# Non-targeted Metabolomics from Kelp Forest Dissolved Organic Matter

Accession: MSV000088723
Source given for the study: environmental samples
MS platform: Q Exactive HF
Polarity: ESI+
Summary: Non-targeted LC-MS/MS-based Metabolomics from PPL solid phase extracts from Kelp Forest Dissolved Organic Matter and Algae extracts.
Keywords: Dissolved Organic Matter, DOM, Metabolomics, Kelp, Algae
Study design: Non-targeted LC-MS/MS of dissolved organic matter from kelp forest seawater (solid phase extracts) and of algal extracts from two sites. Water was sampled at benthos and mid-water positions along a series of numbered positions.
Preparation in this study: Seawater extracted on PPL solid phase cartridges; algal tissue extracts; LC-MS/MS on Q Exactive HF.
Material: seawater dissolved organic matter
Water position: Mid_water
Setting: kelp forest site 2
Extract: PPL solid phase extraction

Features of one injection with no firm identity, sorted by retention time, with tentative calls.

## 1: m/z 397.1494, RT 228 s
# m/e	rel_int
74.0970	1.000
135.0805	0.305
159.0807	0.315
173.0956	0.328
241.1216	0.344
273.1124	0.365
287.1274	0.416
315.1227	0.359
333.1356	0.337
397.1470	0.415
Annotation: Ion C19H25O9+, likely [M+H]+ of C19H24O9; structure open. Confidence 0.88.
Peak assignments: 135.0805: C9H11O+ | 159.0807: C11H11O+ | 173.0956: C12H13O+ | 273.1124: C16H17O4+ | 315.1227: C18H19O5+ | 397.1470: C19H25O9+ precursor

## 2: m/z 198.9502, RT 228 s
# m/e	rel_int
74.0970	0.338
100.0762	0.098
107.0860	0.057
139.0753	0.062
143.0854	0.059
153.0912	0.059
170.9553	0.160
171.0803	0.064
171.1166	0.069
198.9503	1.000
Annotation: Precursor loses CO to 170.9553.

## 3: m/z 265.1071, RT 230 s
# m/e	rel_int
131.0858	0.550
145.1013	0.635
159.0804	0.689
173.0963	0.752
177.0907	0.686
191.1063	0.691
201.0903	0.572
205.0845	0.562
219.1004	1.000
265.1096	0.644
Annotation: Precursor loses C2H2O3 to 191.1063. Low-mass fragments fit 159.0804 C11H11O+, 145.1013 C11H13+, 131.0858 C10H11+.

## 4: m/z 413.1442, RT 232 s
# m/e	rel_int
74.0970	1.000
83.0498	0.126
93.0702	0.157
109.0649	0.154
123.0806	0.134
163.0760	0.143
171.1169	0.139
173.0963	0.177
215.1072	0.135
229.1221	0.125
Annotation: Ion formula probably C19H25O10+. Confidence 0.60.
Peak assignments: 83.0498: C5H7O+ | 93.0702: C7H9+ | 109.0649: C7H9O+ | 123.0806: C8H11O+ | 163.0760: C10H11O2+ | 171.1169: C13H15+ | 173.0963: C12H13O+ | 215.1072: C14H15O2+ | 229.1221: C15H17O2+

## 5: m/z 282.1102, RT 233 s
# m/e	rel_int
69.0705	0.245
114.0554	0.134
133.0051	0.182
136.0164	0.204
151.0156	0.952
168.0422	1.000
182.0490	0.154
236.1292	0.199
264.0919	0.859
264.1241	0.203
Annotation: Reads as calcium adduct ion (CaC8H22N2O6+). Confidence 0.60.

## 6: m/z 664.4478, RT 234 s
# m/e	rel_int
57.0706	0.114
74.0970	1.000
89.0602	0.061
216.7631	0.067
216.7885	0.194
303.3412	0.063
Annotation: Low-mass fragments fit 89.0602 C4H9O2+, 74.0970 C4H12N+.

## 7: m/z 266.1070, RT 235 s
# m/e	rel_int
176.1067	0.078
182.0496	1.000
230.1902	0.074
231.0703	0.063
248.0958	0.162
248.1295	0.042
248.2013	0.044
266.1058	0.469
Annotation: Ion formula probably C11H16N5OS+. The call may need more than this one scan. Confidence 0.73.
Peak assignments: 182.0496: C6H8N5S+ | 231.0703: C11H11N4S+ | 266.1058: C11H16N5OS+ precursor
Structure candidates for C11H15N5OS [M+H]+, most likely first: 44% CSc1nc(NCC=C(C)CO)c2[nH]cnc2n1 | 56% something else

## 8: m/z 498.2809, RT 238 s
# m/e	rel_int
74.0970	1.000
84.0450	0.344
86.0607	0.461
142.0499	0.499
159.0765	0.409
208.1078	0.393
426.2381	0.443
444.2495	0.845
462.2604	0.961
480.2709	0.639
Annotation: Precursor loses H2O to 480.2709, 2 H2O to 462.2604, 3 H2O to 444.2495. Formula candidates: C24H40N3O8+, score 0.86. If right, neutral C24H39N3O8, [M+H]+. Under C24H40N3O8+: fragment formulas: 480.2709 C24H38N3O7+, 462.2604 C24H36N3O6+, 444.2495 C24H34N3O5+, 208.1078 C10H14N3O2+, 159.0765 C6H11N2O3+, 142.0499 C6H8NO3+, 86.0607 C4H8NO+, 84.0450 C4H6NO+, 74.0970 C4H12N+.

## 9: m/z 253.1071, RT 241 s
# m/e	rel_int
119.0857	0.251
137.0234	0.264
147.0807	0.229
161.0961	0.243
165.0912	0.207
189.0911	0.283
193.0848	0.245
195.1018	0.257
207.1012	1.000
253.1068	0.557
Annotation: Ion C13H17O5+, likely [M+H]+ of C13H16O5; structure open. Confidence 0.86.
Peak assignments: 119.0857: C9H11+ | 137.0234: C7H5O3+ | 147.0807: C10H11O+ | 161.0961: C11H13O+ | 165.0912: C10H13O2+ | 189.0911: C12H13O2+ | 195.1018: C11H15O3+ | 207.1012: C12H15O3+ | 253.1068: C13H17O5+ precursor

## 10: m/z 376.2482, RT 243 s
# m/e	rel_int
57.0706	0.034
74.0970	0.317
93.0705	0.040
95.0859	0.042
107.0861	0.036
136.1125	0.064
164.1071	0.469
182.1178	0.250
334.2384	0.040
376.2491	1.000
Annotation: The ion is C22H34NO4+. A better scan would help confirm this. Confidence 0.97.
Peak assignments: 57.0706: C4H9+ | 74.0970: C4H12N+ | 93.0705: C7H9+ | 95.0859: C7H11+ | 107.0861: C8H11+ | 136.1125: C9H14N+ | 164.1071: C10H14NO+ | 182.1178: C10H16NO2+ | 334.2384: C20H32NO3+ | 376.2491: C22H34NO4+ precursor

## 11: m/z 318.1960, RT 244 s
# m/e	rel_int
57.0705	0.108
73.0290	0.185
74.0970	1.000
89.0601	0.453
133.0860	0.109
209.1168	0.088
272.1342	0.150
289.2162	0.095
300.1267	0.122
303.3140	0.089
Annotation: Low-mass fragments fit 89.0601 C4H9O2+, 74.0970 C4H12N+, 73.0290 C3H5O2+, 57.0705 C4H9+. Possible markers: 89.0601 (polyethylene glycol unit).

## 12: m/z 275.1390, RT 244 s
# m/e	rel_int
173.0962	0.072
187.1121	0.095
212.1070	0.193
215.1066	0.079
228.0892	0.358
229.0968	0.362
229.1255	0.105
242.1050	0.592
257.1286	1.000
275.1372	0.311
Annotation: Ion C15H19N2O3+, likely [M+H]+ of C15H18N2O3; structure open. Confidence 0.87.
Peak assignments: 173.0962: C12H13O+ | 187.1121: C13H15O+ | 212.1070: C14H14NO+ | 215.1066: C14H15O2+ | 228.0892: C13H12N2O2+• | 242.1050: C14H14N2O2+• | 257.1286: C15H17N2O2+ | 275.1372: C15H19N2O3+ precursor

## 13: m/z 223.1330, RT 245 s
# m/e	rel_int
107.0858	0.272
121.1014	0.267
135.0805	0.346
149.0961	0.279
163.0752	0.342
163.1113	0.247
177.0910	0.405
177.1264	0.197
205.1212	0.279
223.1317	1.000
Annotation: Precursor loses C2H6O to 177.0910, C2H4O2 to 163.1113. Low-mass fragments fit 149.0961 C10H13O+, 135.0805 C9H11O+, 121.1014 C9H13+, 107.0858 C8H11+.

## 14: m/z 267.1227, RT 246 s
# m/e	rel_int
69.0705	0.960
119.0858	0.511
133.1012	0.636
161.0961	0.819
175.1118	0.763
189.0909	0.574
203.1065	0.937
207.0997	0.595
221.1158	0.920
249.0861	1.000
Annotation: Ion C14H19O5+, likely [M+H]+ of C14H18O5; structure open. Confidence 0.88.
Peak assignments: 69.0705: C5H9+ | 119.0858: C9H11+ | 133.1012: C10H13+ | 161.0961: C11H13O+ | 175.1118: C12H15O+ | 189.0909: C12H13O2+ | 203.1065: C13H15O2+
Structure candidates for C14H18O5 [M+H]+, most likely first: 18% CC1C(=O)OC2C(=O)C3(CCC(=O)O3)C(C)CCC12 | 82% something else

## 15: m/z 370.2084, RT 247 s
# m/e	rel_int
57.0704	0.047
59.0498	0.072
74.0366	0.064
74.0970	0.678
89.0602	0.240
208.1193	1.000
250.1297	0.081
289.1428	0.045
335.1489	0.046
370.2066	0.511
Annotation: Low-mass fragments fit 89.0602 C4H9O2+, 74.0970 C4H12N+. Possible markers: 89.0602 (polyethylene glycol unit).

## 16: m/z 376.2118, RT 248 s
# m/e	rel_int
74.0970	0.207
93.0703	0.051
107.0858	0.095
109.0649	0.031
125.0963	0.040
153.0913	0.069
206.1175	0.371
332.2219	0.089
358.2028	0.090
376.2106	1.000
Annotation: Precursor loses H2O to 358.2028, CO2 to 332.2219. Low-mass fragments fit 125.0963 C8H13O+, 109.0649 C7H9O+, 107.0858 C8H11+, 93.0703 C7H9+, 74.0970 C4H12N+.

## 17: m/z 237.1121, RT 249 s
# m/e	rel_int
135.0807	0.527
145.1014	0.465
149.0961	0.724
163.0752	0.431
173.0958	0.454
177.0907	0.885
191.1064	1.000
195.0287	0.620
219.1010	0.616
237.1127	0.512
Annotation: Ion C13H17O4+, likely [M+H]+ of C13H16O4; structure open. Confidence 0.85.
Peak assignments: 135.0807: C9H11O+ | 145.1014: C11H13+ | 149.0961: C10H13O+ | 163.0752: C10H11O2+ | 173.0958: C12H13O+ | 177.0907: C11H13O2+ | 191.1064: C12H15O2+ | 237.1127: C13H17O4+ precursor

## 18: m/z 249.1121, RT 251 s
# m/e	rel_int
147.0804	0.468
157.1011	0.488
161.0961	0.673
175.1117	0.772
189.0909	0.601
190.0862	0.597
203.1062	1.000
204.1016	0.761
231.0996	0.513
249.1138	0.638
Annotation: The ion is C14H17O4+. Confidence 1.00.
Peak assignments: 147.0804: C10H11O+ | 157.1011: C12H13+ | 161.0961: C11H13O+ | 175.1117: C12H15O+ | 189.0909: C12H13O2+ | 249.1138: C14H17O4+ precursor

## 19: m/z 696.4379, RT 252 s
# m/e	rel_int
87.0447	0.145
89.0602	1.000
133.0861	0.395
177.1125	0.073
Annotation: Likely HO-PEG15-OH, OCCOCCOCCOCCOCCOCCOCCOCCOCCOCCOCCOCCOCCOCCOCCO (C30H62O16, [M+NH4]+). Confidence 0.89.
Peak assignments: 87.0447: C4H7O2+ | 89.0602: C4H9O2+ (piece *CCOCCO) | 133.0861: C6H13O3+ (piece *CCOCCOCCO) | 177.1125: C8H17O4+ (piece *CCOCCOCCOCCO)
Structure candidates for C30H62O16 [M+NH4]+, most likely first: 89% HO-PEG15-OH, OCCOCCOCCOCCOCCOCCOCCOCCOCCOCCOCCOCCOCCOCCOCCO | 11% something else

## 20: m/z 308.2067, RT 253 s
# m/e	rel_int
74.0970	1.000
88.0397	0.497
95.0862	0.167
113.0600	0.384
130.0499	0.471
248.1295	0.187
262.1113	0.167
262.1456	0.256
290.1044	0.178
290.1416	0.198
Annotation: Ion formula probably C14H30NO6+. A better scan would help confirm this. Confidence 0.69.
Peak assignments: 74.0970: C4H12N+ | 88.0397: C3H6NO2+ | 95.0862: C7H11+ | 113.0600: C6H9O2+ | 130.0499: C5H8NO3+

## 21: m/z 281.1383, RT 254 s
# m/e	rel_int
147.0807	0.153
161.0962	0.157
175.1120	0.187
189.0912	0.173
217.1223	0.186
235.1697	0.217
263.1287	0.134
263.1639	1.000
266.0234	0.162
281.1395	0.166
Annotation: Ion C15H21O5+, likely [M+H]+ of C15H20O5; structure open. Confidence 0.83.
Peak assignments: 147.0807: C10H11O+ | 161.0962: C11H13O+ | 175.1120: C12H15O+ | 189.0912: C12H13O2+ | 217.1223: C14H17O2+ | 263.1287: C15H19O4+ | 281.1395: C15H21O5+ precursor

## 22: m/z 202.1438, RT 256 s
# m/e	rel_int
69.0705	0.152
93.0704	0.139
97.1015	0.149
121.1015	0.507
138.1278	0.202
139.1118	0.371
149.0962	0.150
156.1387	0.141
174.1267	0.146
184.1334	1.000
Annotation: Tentatively 10-amino-10-oxodecanoic acid, NC(=O)CCCCCCCCC(=O)O (C10H19NO3, [M+H]+). Confidence 0.60.
Peak assignments: 69.0705: C5H9+ | 93.0704: C7H9+ | 97.1015: C7H13+ | 121.1015: C9H13+ | 138.1278: C9H16N+ | 139.1118: C9H15O+ | 149.0962: C10H13O+ | 156.1387: C9H18NO+ | 184.1334: C10H18NO2+
Structure candidates for C10H19NO3 [M+H]+, most likely first: 60% 10-amino-10-oxodecanoic acid, NC(=O)CCCCCCCCC(=O)O | 8% 8-amino-3,6-dimethyl-8-oxooctanoic acid, CC(CCC(C)CC(=O)O)CC(N)=O | 32% something else

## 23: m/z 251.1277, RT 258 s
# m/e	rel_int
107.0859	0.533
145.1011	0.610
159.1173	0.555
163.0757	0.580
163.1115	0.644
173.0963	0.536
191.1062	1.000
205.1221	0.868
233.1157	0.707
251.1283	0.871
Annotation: Ion C14H19O4+, likely [M+H]+ of C14H18O4; structure open. Confidence 0.92.
Peak assignments: 107.0859: C8H11+ | 145.1011: C11H13+ | 159.1173: C12H15+ | 163.0757: C10H11O2+ | 163.1115: C11H15O+ | 173.0963: C12H13O+ | 205.1221: C13H17O2+ | 251.1283: C14H19O4+ precursor

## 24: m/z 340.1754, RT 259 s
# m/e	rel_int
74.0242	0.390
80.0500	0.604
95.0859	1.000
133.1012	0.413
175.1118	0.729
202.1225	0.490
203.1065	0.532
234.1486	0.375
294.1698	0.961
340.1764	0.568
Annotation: Ion C17H26NO6+, likely [M+H]+ of C17H25NO6; structure open. Confidence 0.81.
Peak assignments: 74.0242: C2H4NO2+ | 80.0500: C5H6N+ | 95.0859: C7H11+ | 133.1012: C10H13+ | 175.1118: C12H15O+ | 202.1225: C13H16NO+ | 203.1065: C13H15O2+ | 234.1486: C14H20NO2+ | 340.1764: C17H26NO6+ precursor

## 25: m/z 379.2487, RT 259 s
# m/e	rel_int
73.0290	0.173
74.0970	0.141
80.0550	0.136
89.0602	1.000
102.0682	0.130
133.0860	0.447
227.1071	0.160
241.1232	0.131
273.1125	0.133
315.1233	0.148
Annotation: Low-mass fragments fit 133.0860 C6H13O3+, 89.0602 C4H9O2+, 74.0970 C4H12N+, 73.0290 C3H5O2+. Possible markers: 133.0860 (polyethylene glycol unit), 89.0602 (polyethylene glycol unit).

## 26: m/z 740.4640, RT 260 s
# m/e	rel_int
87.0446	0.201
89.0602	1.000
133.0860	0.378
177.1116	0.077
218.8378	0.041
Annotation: Likely HO-PEG16-OH, OCCOCCOCCOCCOCCOCCOCCOCCOCCOCCOCCOCCOCCOCCOCCOCCO (C32H66O17, [M+NH4]+). Confidence 0.83.
Peak assignments: 87.0446: C4H7O2+ | 89.0602: C4H9O2+ (piece *CCOCCO) | 133.0860: C6H13O3+ (piece *CCOCCOCCO)
Structure candidates for C32H66O17 [M+NH4]+, most likely first: 83% HO-PEG16-OH, OCCOCCOCCOCCOCCOCCOCCOCCOCCOCCOCCOCCOCCOCCOCCOCCO | 17% something else

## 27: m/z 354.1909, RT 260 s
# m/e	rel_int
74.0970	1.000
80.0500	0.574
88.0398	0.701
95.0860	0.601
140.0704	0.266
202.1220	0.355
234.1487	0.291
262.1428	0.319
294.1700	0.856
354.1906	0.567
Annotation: Ion C18H28NO6+, likely [M+H]+ of C18H27NO6; structure open. Likely class: Carboxylic acids and derivatives. Confidence 0.87.
Peak assignments: 74.0970: C4H12N+ | 80.0500: C5H6N+ | 88.0398: C3H6NO2+ | 95.0860: C7H11+ | 140.0704: C7H10NO2+ | 234.1487: C14H20NO2+ | 294.1700: C16H24NO4+ | 354.1906: C18H28NO6+ precursor

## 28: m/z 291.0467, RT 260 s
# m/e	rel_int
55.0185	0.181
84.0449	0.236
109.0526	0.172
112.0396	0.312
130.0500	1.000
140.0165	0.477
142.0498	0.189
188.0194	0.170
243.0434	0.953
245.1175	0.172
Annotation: Precursor loses CH4S to 243.0434. Low-mass fragments fit 130.0500 C5H8NO3+, 84.0449 C4H6NO+. Possible markers: 84.0449 (glutamate or glutamine fragment).

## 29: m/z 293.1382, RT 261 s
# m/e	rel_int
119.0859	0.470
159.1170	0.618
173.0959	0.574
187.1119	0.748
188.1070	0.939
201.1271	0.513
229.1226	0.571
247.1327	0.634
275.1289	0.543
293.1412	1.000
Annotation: Precursor loses H2O to 275.1289, CH2O2 to 247.1327, CH2O2 + H2O to 229.1226. Low-mass fragments fit 159.1170 C12H15+, 119.0859 C9H11+.

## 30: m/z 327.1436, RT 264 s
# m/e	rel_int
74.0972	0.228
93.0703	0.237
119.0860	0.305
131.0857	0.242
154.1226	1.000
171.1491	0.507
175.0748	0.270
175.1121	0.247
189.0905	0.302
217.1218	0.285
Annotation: Ion formula probably C16H23O7+. Confidence 0.60.
Peak assignments: 93.0703: C7H9+ | 119.0860: C9H11+ | 131.0857: C10H11+ | 175.1121: C12H15O+

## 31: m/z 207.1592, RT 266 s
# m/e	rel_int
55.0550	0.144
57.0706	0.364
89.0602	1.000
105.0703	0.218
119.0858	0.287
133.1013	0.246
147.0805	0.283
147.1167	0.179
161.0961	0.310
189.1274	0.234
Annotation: [M+H]+ of C10H22O4; probably Triethylene glycol monobutyl ether, CCCCOCCOCCOCCO or a near isomer. Confidence 0.74.
Peak assignments: 55.0550: C4H7+ | 57.0706: C4H9+ | 89.0602: C4H9O2+ | 105.0703: C8H9+ | 119.0858: C9H11+
Structure candidates for C10H22O4 [M+H]+, most likely first: 50% Triethylene glycol monobutyl ether, CCCCOCCOCCOCCO | 50% something else

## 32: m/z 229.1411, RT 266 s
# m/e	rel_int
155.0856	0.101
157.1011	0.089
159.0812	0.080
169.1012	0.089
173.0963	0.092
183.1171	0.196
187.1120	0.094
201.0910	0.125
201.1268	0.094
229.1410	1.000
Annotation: The ion is C10H22NaO4+. Another ion of the same compound would help confirm this.

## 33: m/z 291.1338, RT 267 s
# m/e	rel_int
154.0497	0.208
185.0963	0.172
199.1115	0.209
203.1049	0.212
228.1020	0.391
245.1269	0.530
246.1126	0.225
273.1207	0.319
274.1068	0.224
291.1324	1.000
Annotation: Precursor loses CH3NO to 246.1126.

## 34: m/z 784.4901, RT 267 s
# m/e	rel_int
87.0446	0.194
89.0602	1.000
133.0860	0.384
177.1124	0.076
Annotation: Likely HO-PEG17-OH, OCCOCCOCCOCCOCCOCCOCCOCCOCCOCCOCCOCCOCCOCCOCCOCCOCCO (C34H70O18, [M+NH4]+). Confidence 0.87.
Peak assignments: 87.0446: C4H7O2+ | 89.0602: C4H9O2+ (piece *CCOCCO) | 133.0860: C6H13O3+ (piece *CCOCCOCCO) | 177.1124: C8H17O4+ (piece *CCOCCOCCOCCO)
Structure candidates for C34H70O18 [M+NH4]+, most likely first: 87% HO-PEG17-OH, OCCOCCOCCOCCOCCOCCOCCOCCOCCOCCOCCOCCOCCOCCOCCOCCOCCO | 13% something else
